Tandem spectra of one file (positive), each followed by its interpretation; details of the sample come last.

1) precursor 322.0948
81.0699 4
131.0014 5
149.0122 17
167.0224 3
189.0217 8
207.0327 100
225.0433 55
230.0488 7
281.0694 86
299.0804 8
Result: Reads as siloxane background ion. (p = 0.95). Elutes at 4.6 min.

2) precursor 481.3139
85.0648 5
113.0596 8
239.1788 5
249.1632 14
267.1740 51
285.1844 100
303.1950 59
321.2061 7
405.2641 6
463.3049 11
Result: Likely formula C27H44O7 ([M+H]+, ion C27H45O7+). Some main peaks are unassigned, so the spectrum may be mixed. Elutes at 5.3 min.

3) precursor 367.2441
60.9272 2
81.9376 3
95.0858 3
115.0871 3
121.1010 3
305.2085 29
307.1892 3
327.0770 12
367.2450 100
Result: Best ion formula, uncertain: C19H36NaO5+. (p = 0.78). Elutes at 5.2 min.
Structure candidates for C19H36O5 [M+Na]+, most likely first: 0.10 bempedoic acid, CC(C)(CCCCCC(O)CCCCCC(C)(C)C(=O)O)C(=O)O; 0.90 none of these
Assigned peaks: m/z 95.0858 C7H11+; m/z 121.1010 C9H13+; m/z 305.2085 C17H30NaO3+ (C2H6O2 lost); m/z 367.2450 C19H36NaO5+ (precursor)

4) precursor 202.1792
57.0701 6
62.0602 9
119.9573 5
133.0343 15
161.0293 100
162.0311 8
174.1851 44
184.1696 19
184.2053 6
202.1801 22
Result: Likely formula C11H23NO2 ([M+H]+, ion C11H24NO2+). Elutes at 5.3 min.

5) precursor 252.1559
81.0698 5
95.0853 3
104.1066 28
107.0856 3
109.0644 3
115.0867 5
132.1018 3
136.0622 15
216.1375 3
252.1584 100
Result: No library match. Formula: undetermined. Small ions: 132.1018 C6H14NO2+, 115.0867 C5H11N2O+, 104.1066 C5H14NO+, 95.0853 C7H11+, 81.0698 C6H9+. Elutes at 4.5 min.

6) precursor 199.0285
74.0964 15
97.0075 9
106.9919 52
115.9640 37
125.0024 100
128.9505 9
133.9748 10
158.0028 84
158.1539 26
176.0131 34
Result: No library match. Formula: undetermined. Elutes at 5.3 min.

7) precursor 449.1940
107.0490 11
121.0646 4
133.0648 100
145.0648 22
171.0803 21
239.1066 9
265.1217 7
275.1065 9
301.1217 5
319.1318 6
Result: Likely formula C27H28O6 ([M+H]+, ion C27H29O6+). (p = 0.90). Elutes at 4.6 min.
Assigned peaks: m/z 107.0490 C7H7O+; m/z 133.0648 C9H9O+; m/z 145.0648 C10H9O+; m/z 171.0803 C12H11O+; m/z 239.1066 C16H15O2+; m/z 265.1217 C18H17O2+; m/z 275.1065 C19H15O2+; m/z 301.1217 C21H17O2+; m/z 319.1318 C21H19O3+

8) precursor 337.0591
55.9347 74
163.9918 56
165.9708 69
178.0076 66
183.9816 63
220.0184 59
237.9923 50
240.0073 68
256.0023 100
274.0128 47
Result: Probably not a sample metabolite as such: iron adduct ion, FeC14H19NO5+. (p = 0.84). Elutes at 4.6 min.

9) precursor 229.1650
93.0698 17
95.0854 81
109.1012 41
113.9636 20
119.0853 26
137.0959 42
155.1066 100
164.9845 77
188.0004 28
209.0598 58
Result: Ion formula C10H21N4O2+; adduct and structure open. This scan alone may not settle the call. (p = 0.96). Elutes at 4.5 min.
Structure candidates for C5H10N2O [2M+H]+, most likely first: 0.15 N-Nitrosopiperidine (NPIP), O=NN1CCCCC1; 0.06 1,3-Dimethyl-2-imidazolidinone, CN1CCN(C)C1=O; 0.79 none of these
Assigned peaks: m/z 93.0698 C7H9+; m/z 95.0854 C7H11+; m/z 109.1012 C8H13+

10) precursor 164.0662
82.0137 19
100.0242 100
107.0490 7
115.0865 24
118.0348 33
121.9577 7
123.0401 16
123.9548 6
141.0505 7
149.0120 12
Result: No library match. Formula: undetermined. Elutes at 5.3 min.

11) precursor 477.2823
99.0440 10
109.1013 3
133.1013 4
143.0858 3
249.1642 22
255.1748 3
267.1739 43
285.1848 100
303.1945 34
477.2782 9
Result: Likely formula C27H40O7 ([M+H]+, ion C27H41O7+). (p = 0.86). Elutes at 5.5 min.
Assigned peaks: m/z 99.0440 C5H7O2+; m/z 249.1642 C19H21+; m/z 267.1739 C19H23O+; m/z 285.1848 C19H25O2+; m/z 303.1945 C19H27O3+

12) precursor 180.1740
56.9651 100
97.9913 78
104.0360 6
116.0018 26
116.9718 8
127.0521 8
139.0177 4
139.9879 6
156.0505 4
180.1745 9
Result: Best ion formula, uncertain: C12H22N+. This ion alone may not settle the call. Some main peaks are unassigned, so the spectrum may be mixed. Elutes at 4.8 min.

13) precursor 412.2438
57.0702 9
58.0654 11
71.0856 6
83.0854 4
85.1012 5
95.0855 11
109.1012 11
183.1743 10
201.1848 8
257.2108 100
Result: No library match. Tentative formulas, best first: C18H39NO7P+ (100% of fragment height). The first would be C18H38NO7P as [M+H]+. Assuming C18H39NO7P+: fragments: 257.2108 C15H29O3+, 201.1848 C12H25O2+, 183.1743 C12H23O+, 109.1012 C8H13+, 95.0855 C7H11+, 85.1012 C6H13+, 83.0854 C6H11+, 71.0856 C5H11+, 58.0654 C3H8N+, 57.0702 C4H9+. Elutes at 5.4 min.

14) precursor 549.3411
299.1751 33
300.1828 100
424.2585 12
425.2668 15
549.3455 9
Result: Likely formula C32H44N4O4 ([M+H]+, ion C32H45N4O4+). This scan alone may not settle the call. (p = 0.88). Elutes at 4.6 min.
Assigned peaks: m/z 299.1751 C18H23N2O2+; m/z 300.1828 C18H24N2O2+•; m/z 424.2585 C25H34N3O3+; m/z 549.3455 C32H45N4O4+ (precursor)

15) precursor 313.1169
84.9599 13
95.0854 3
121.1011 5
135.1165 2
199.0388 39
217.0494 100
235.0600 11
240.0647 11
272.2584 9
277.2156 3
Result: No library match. Tentative formulas, best first: C17H17N2O4+ (71% of fragment height). Elutes at 5.6 min.

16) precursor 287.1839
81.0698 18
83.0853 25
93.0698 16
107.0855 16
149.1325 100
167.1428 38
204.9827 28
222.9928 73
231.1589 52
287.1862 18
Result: Best ion formula, uncertain: C15H27O5+. (p = 0.70). Elutes at 4.8 min.
Structure candidates for C15H26O5 [M+H]+, most likely first: 0.07 12-(oxiran-2-ylmethoxy)-12-oxododecanoic acid, O=C(O)CCCCCCCCCCC(=O)OCC1CO1; 0.05 O=C1CCCCCCCCCCC(=O)OC(CO)CO1 (in silico); 0.88 none of these
Assigned peaks: m/z 81.0698 C6H9+; m/z 83.0853 C6H11+; m/z 93.0698 C7H9+; m/z 107.0855 C8H11+; m/z 149.1325 C11H17+; m/z 167.1428 C11H19O+; m/z 231.1589 C12H23O4+ (C3H4O lost); m/z 287.1862 C15H27O5+ (precursor)

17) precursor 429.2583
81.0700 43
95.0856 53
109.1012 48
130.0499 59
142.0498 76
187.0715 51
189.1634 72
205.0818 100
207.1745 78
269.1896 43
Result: Likely formula C24H38O5 ([M+Na]+, ion C24H38NaO5+). This scan alone may not settle the call. (p = 0.71). Elutes at 5.5 min.
Structure candidates for C24H38O5 [M+Na]+, most likely first: 0.11 3-alpha-7-beta-12-keto, CC(CCC(=O)O)C1CCC2C3C(O)CC4CC(O)CCC4(C)C3CC(=O)C12C; 0.89 none of these
Assigned peaks: m/z 81.0700 C6H9+; m/z 95.0856 C7H11+; m/z 109.1012 C8H13+; m/z 189.1634 C14H21+; m/z 207.1745 C14H23O+; m/z 269.1896 C19H25O+

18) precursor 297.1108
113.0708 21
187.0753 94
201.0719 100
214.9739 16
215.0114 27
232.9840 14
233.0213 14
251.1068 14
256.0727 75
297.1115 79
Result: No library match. Formula: undetermined. Precursor loses CH2O2 to 251.1068. Small ions: 113.0708 C5H9N2O+. Elutes at 5.6 min.

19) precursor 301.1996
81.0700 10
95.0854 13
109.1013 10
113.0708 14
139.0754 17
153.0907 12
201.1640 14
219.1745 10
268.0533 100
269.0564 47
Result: Ion formula C16H29O5+; adduct and structure open. This scan alone may not settle the call. Some main peaks are unassigned, so the spectrum may be mixed. Elutes at 5.2 min.

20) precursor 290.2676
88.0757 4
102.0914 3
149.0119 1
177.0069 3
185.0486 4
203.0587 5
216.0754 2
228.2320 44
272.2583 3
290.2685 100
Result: [M+H]+ of C16H35NO3; probably 2-[decyl-[2-(2-hydroxyethoxy)ethyl]amino]ethanol, CCCCCCCCCCN(CCO)CCOCCO or a near isomer. (p = 0.75). Elutes at 4.7 min.
Structure candidates for C16H35NO3 [M+H]+, most likely first: 0.75 2-[decyl-[2-(2-hydroxyethoxy)ethyl]amino]ethanol, CCCCCCCCCCN(CCO)CCOCCO; 0.25 none of these
Assigned peaks: m/z 88.0757 C4H10NO+; m/z 102.0914 C5H12NO+; m/z 228.2320 C14H30NO+ (C2H6O2 lost); m/z 272.2583 C16H34NO2+ (H2O lost); m/z 290.2685 C16H36NO3+ (precursor)

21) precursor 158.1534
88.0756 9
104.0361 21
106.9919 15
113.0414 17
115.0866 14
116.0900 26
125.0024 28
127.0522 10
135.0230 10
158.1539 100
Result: Best ion formula, uncertain: C9H20NO+. May be an in-source fragment. Some main peaks are unassigned, so the spectrum may be mixed. Elutes at 4.8 min.

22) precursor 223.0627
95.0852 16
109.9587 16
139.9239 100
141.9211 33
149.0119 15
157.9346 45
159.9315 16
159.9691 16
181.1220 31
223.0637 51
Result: Reads as inorganic or metal-containing ion. This scan alone may not settle the call. (p = 0.78). Elutes at 5.5 min.

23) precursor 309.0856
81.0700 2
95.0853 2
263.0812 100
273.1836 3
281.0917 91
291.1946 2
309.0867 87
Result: [M+H]+ of C17H12N2O4, probably Flazin, O=C(O)c1cc2c([nH]c3ccccc32)c(-c2ccc(CO)o2)n1. (p = 0.75). Elutes at 4.5 min.
Structure candidates for C17H12N2O4 [M+H]+, most likely first: 0.75 Flazin, O=C(O)c1cc2c([nH]c3ccccc32)c(-c2ccc(CO)o2)n1; 0.25 none of these
Assigned peaks: m/z 263.0812 C16H11N2O2+ (CH2O2 lost); m/z 281.0917 C16H13N2O3+ (CO lost); m/z 309.0867 C17H13N2O4+ (precursor)

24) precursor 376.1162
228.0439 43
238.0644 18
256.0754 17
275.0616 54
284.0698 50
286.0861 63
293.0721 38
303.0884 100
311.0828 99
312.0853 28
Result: Probably not a sample metabolite as such: iron adduct ion, FeC12H31NO6Cl+. (p = 0.63). Elutes at 5.1 min.

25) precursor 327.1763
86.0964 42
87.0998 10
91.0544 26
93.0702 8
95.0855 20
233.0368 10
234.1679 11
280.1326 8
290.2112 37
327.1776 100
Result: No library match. Formula: undetermined. Small ions: 95.0855 C7H11+, 93.0702 C7H9+, 91.0544 C7H7+, 86.0964 C5H12N+. Elutes at 4.8 min.

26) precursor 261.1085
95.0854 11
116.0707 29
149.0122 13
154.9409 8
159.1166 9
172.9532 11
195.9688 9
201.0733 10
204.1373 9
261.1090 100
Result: Best ion formula, uncertain: C13H18NaO4+. This spectrum alone may not be enough to confirm it. Elutes at 5.2 min.

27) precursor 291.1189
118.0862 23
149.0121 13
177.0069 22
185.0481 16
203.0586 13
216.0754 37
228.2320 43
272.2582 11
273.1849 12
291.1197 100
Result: Best ion formula, uncertain: C14H20NaO5+. Elutes at 4.7 min.

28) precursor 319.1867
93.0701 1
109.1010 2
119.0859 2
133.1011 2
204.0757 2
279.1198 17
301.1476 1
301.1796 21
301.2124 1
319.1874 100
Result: Ion formula C17H28NaO4+; adduct and structure open. This ion alone may not settle the call. Elutes at 4.6 min.

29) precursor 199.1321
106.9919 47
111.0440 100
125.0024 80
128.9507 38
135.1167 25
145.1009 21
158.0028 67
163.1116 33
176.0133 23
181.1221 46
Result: Likely formula C11H18O3 ([M+H]+, ion C11H19O3+). Some main peaks are unassigned, so the spectrum may be mixed. Elutes at 5.5 min.

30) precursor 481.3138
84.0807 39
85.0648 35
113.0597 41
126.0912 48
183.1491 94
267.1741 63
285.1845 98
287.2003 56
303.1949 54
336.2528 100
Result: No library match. Formula: undetermined. Small ions: 126.0912 C7H12NO+, 113.0597 C6H9O2+, 85.0648 C5H9O+, 84.0807 C5H10N+. Elutes at 4.5 min.

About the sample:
Organism: Ceratotherium simum
Mass spectrometer: Q Exactive
Run details: material: feces; extract: 50% methanol; method: LC-MS/MS, Q Exactive, DDA
Project: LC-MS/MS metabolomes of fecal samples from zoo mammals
